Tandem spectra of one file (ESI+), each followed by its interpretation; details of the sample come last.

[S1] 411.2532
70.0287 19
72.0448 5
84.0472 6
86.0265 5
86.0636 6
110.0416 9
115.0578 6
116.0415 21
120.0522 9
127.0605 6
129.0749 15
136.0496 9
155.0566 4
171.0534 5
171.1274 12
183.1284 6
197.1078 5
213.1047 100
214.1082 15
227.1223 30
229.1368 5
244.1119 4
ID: Fragments with one fitting formula: 72.0448 C3H6NO+, 70.0287 C3H4NO+. Formula: undetermined. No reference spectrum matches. RT = 2.1 min

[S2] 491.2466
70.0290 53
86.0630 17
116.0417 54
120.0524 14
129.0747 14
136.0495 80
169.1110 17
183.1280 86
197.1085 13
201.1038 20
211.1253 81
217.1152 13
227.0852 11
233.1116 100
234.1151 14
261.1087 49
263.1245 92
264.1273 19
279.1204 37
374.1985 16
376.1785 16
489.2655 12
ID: Fragments with one fitting formula: 70.0290 C3H4NO+. Formula: undetermined. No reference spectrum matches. RT = 2.8 min

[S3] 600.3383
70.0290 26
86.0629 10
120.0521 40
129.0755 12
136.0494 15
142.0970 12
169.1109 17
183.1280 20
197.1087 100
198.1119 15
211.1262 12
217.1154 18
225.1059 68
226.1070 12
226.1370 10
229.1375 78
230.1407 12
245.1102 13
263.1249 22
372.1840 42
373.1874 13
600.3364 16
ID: Fragments with one fitting formula: 142.0970 C6H12N3O+, 70.0290 C3H4NO+. Formula: undetermined. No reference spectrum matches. RT = 3.3 min

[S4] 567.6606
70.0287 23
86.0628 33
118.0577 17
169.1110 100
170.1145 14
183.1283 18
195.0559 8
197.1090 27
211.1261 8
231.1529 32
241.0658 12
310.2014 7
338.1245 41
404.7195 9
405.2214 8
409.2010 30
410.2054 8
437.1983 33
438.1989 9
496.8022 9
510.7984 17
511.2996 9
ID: Fragments with one fitting formula: 70.0287 C3H4NO+. Formula: undetermined. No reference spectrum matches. RT = 3.8 min

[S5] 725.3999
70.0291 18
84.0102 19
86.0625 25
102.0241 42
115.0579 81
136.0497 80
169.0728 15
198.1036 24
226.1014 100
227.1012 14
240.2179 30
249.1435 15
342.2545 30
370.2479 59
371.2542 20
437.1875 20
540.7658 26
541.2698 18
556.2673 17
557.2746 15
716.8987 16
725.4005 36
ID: Fragments with one fitting formula: 70.0291 C3H4NO+. Formula: undetermined. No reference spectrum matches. RT = 4.5 min

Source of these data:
Source: Staphylococcus sp.
Mass spectrometer: impact HD
Medium: TSB
Material: culture extract of skin isolate
Extract: SPE HLB, 100% MeOH elution
Setting: human skin isolate
Dataset: Human Skin Microbiome Isolates
